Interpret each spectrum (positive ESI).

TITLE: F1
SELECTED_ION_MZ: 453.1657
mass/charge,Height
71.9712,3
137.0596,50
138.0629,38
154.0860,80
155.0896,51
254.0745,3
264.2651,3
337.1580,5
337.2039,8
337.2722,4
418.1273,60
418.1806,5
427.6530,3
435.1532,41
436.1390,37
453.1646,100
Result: Neutral losses: NH3 to 436.1390, H2O + NH3 to 418.1273. Fragments with one fitting formula: 154.0860 C8H12NO2+. Tentative formulas, best first: C16H29N4O9S+ (score 0.32, explains 78%). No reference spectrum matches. Retention time: 115 s.

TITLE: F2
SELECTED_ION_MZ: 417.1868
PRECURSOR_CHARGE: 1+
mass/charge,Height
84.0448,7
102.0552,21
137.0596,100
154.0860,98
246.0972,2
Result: Best ion formula, uncertain: C18H29N2O9+. This ion alone may not settle the call. Confidence 0.71. Retention time: 115 s.

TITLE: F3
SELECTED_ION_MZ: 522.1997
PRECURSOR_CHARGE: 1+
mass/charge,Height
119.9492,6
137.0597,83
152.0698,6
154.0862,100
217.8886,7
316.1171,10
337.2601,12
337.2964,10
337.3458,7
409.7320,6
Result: Best ion formula, uncertain: C25H32NO11+. This scan alone may not settle the call. Confidence 0.61. Retention time: 115 s.
Ranked candidates for C25H31NO11 [M+H]+: 0.10 COc1cc(C(=O)OCC2OC(Oc3ccc(CCNC(C)=O)cc3)C(O)C(O)C2O)cc(OC)c1O (in silico); 0.90 other

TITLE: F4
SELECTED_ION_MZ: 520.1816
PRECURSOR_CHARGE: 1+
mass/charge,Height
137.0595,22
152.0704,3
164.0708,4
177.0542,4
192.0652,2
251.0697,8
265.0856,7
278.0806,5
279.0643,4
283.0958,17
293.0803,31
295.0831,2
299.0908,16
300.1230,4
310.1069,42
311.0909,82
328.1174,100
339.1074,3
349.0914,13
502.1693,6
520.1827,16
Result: Fragments: 328.1174 C18H18NO5+, 311.0909 C18H15O5+, 310.1069 C18H16NO4+, 293.0803 C18H13O4+. Likely formula C25H29NO11 ([M+H]+, ion C25H30NO11+). Confidence 0.86. Retention time: 115 s.

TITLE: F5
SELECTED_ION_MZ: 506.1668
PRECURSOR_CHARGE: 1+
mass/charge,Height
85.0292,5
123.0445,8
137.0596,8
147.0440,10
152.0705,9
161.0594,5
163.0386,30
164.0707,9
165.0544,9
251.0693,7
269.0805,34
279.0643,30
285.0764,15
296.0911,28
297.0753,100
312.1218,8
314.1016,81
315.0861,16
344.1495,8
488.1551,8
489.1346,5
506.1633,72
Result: Main product ions: 314.1016 C17H16NO5+, 297.0753 C17H13O5+, 269.0805 C16H13O4+. Likely formula C24H27NO11 ([M+H]+, ion C24H28NO11+). Confidence 0.76. Retention time: 117 s.

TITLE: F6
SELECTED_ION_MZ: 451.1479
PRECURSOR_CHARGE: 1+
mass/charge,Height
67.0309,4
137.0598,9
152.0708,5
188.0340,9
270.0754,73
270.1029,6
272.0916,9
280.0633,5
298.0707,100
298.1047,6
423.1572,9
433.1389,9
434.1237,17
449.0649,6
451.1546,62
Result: Tentative formulas, best first: C16H27N4O9S+ (score 0.22, explains 86%). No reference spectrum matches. Retention time: 117 s.

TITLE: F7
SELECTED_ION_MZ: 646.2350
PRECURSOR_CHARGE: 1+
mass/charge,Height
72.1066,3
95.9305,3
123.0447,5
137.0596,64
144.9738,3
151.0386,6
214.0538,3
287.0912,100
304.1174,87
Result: Fragment formulas: 304.1174 C16H18NO5+, 287.0912 C16H15O5+. Best ion formula, uncertain: C28H40NO16+. Confidence 0.73. Retention time: 117 s.

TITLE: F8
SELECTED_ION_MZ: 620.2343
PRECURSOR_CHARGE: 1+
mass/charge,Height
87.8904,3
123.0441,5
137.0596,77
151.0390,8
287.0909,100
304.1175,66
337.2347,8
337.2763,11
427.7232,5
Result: Main product ions: 304.1175 C16H18NO5+, 287.0909 C16H15O5+, 137.0596 C8H9O2+. Best ion formula, uncertain: C30H38NO13+. Confidence 0.86. Retention time: 118 s.

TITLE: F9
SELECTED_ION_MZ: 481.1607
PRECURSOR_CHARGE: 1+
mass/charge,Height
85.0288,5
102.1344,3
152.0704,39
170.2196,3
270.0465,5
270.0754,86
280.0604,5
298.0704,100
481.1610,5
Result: Main product ions: 298.0704 C16H12NO5+, 270.0754 C15H12NO4+. Likely formula C25H24N2O8 ([M+H]+, ion C25H25N2O8+). Confidence 0.89. Retention time: 119 s.

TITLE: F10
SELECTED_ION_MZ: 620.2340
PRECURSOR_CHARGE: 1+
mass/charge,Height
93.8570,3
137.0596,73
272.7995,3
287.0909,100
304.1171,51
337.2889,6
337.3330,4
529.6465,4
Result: Assigned ions: 304.1171 C16H18NO5+, 287.0909 C16H15O5+, 137.0596 C8H9O2+. Best ion formula, uncertain: C30H38NO13+. Confidence 0.86. Retention time: 119 s.

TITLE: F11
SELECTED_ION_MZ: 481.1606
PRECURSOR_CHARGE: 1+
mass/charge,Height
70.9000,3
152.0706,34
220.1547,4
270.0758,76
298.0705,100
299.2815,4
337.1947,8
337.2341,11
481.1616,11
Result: Peaks explained: 298.0705 C16H12NO5+, 270.0758 C15H12NO4+, 152.0706 C8H10NO2+. Likely formula C25H24N2O8 ([M+H]+, ion C25H25N2O8+). Confidence 0.89. Retention time: 119 s.

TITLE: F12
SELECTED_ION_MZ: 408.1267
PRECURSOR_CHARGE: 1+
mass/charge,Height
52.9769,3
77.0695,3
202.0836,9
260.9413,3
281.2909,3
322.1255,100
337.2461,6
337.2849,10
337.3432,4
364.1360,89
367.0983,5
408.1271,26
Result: Neutral losses: CO2 to 364.1360, C3H2O3 to 322.1255. Tentative formulas, best first: C17H23NNaO9+ (score 0.33, explains 63%); C12H27NO12P+ (score 0.10, explains 63%). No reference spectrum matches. Retention time: 119 s.

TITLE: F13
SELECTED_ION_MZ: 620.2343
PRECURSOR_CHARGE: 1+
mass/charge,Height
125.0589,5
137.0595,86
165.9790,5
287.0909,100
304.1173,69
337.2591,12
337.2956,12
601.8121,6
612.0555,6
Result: Fragments: 304.1173 C16H18NO5+, 287.0909 C16H15O5+, 137.0595 C8H9O2+, 125.0589 C7H9O2+. Best ion formula, uncertain: C30H38NO13+. Confidence 0.86. Retention time: 120 s.

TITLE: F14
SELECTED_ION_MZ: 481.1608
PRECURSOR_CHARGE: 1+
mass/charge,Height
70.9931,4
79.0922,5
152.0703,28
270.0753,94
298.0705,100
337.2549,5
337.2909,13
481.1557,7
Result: Peaks explained: 298.0705 C16H12NO5+, 270.0753 C15H12NO4+. Likely formula C25H24N2O8 ([M+H]+, ion C25H25N2O8+). Confidence 0.89. Retention time: 120 s.

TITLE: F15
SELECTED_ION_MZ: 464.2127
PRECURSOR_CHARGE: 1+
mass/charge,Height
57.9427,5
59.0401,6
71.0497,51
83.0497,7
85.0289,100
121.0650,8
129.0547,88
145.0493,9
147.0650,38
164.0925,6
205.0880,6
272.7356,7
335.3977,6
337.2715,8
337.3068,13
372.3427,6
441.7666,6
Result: Peaks explained: 147.0650 C6H11O4+, 145.0493 C6H9O4+, 129.0547 C6H9O3+, 121.0650 C8H9O+, 85.0289 C4H5O2+, 71.0497 C4H7O+. [M+NH4]+ of C20H30O11; a weak lead is CC1OC(OCC2OC(OCCc3ccc(O)cc3)C(O)C(O)C2O)C(O)C(O)C1O or something close to it. Class: Organooxygen compounds. Confidence 0.51. Retention time: 126 s.
Ranked candidates for C20H30O11 [M+NH4]+: 0.08 crosatoside B, CC1OC(OC2C(OCCc3ccc(O)cc3)OC(CO)C(O)C2O)C(O)C(O)C1O; 0.07 CC1OC(OCC2OC(Oc3ccc(CCO)cc3)C(O)C(O)C2O)C(O)C(O)C1O; 0.05 CC1OC(OCC2OC(OCCc3ccc(O)cc3)C(O)C(O)C2O)C(O)C(O)C1O; 0.80 other

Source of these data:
Organism or sample type: Monstera deliciosa
Acquired on: Orbitrap Fusion
Sample metadata: material: stem; setting: botanical garden, adult live plants
Project: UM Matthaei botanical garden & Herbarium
